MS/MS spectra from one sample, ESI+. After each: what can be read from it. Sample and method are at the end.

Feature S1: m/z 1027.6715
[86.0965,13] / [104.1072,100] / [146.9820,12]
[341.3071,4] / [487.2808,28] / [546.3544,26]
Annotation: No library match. No confident formula. By mass alone: 104.1072 C5H14NO+, 86.0965 C5H12N+. Retention time: 410 s.

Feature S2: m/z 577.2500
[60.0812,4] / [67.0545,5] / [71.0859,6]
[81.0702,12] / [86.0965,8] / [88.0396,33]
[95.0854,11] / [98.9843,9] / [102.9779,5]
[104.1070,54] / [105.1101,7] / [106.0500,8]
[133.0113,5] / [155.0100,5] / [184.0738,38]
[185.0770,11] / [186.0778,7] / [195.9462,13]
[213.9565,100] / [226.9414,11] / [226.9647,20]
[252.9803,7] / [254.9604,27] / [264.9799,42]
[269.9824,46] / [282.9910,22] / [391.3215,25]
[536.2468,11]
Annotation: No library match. No confident formula. By mass alone: 106.0500 C3H8NO3+, 104.1070 C5H14NO+, 95.0854 C7H11+, 88.0396 C3H6NO2+, 86.0965 C5H12N+, 81.0702 C6H9+, 71.0859 C5H11+. Retention time: 408 s.

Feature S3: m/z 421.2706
[57.0704,22] = C4H9+ / [67.0546,6] = C5H7+ / [69.0702,4]
[71.0858,16] = C5H11+ / [81.0700,14] = C6H9+ / [83.0858,9] = C6H11+
[85.1013,16] = C6H13+ / [95.0856,26] = C7H11+ / [97.1014,12] = C7H13+
[98.9843,30] = H4O4P+ / [109.1014,11] = C8H13+ / [111.1167,3]
[123.1172,3] / [146.9823,2] / [155.0107,100] = C3H8O5P+
[321.1431,2]
Annotation: Tentative composition C21H42O6P+. Confidence 0.74. Retention time: 406 s.
Structure candidates for C21H41O6P [M+H]+, most likely first: 0.41 CPA(18:0/0:0), CCCCCCCCCCCCCCCCCC(=O)OCC1COP(=O)(O)O1; 0.59 something else

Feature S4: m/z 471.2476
[67.0549,9] = C5H7+ / [95.0860,7] = C7H11+ / [102.0942,5]
[125.0011,6] / [134.9818,67] = CH5NaO4P+ / [135.1801,6]
[209.0193,7] = C4H11NaO6P+ / [267.9705,7] / [285.3279,6]
[337.2758,10] / [366.0162,6] / [471.2483,100] = C22H41NaO7P+ precursor
Annotation: Ion C22H41NaO7P+, likely [M+Na]+ of C22H41O7P; structure open. This scan alone may not settle the call. Confidence 0.90. Retention time: 408 s.
Structure candidates for C22H41O7P [M+Na]+, most likely first: 0.37 CCCCCC=CCC=CCCCCCCCC(=O)OCC(O)COP(=O)(O)OC; 0.04 CCCCCC=CCC=CCCCCCCCC(=O)OC(CO)COP(=O)(O)OC (in silico); 0.59 something else

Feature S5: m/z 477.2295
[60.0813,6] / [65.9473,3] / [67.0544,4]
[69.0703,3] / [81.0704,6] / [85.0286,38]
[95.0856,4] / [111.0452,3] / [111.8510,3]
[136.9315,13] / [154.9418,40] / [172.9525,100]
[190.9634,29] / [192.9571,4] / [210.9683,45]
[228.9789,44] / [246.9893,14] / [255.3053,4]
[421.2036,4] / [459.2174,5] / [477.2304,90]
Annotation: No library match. No confident formula. By mass alone: 85.0286 C4H5O2+, 81.0704 C6H9+, 60.0813 C3H10N+. Retention time: 405 s.

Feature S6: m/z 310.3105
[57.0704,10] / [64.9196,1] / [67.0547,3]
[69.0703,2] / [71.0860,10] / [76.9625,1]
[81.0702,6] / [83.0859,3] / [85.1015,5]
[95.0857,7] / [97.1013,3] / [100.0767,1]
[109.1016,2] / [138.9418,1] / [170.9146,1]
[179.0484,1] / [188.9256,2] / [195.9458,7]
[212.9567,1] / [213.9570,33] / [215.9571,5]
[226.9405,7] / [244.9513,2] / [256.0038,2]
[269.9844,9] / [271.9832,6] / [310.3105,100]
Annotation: Tentative composition C20H40NO+. This scan alone may not settle the call. Retention time: 406 s.

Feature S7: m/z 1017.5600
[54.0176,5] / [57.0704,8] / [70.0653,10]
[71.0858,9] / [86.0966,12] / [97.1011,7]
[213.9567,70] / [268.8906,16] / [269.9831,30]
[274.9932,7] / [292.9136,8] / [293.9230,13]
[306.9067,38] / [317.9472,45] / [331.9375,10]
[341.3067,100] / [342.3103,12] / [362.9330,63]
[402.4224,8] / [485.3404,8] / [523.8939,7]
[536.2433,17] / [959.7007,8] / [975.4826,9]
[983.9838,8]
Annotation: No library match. No confident formula. By mass alone: 97.1011 C7H13+, 86.0966 C5H12N+, 71.0858 C5H11+, 70.0653 C4H8N+, 57.0704 C4H9+. Retention time: 407 s.

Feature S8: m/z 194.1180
[58.0657,21] = C3H8N+ / [70.9420,1] / [71.9405,2]
[111.9684,16] / [112.9669,6] / [129.9792,9]
[130.9666,5] / [130.9775,4] / [135.0443,64] = C8H7O2+ (C3H9N lost)
[148.9772,9] / [188.9250,2] / [194.1179,100] = C11H16NO2+ precursor
Annotation: Ion C11H16NO2+, likely [M]+ of C11H16NO2; structure open. Confidence 0.74. Retention time: 404 s.
Structure candidates for C11H16NO2 [M]+, most likely first: 0.51 (4-carboxyphenyl)methyl-trimethylazanium, C[N+](C)(C)Cc1ccc(C(=O)O)cc1; 0.49 something else

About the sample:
Organism or sample type: Mus musculus
Instrument: Q Exactive
Method: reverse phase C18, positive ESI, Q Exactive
Material: colon
Extract: methanol-water (1:1)
Data set: ABX 3D Mouse Plates 1-16
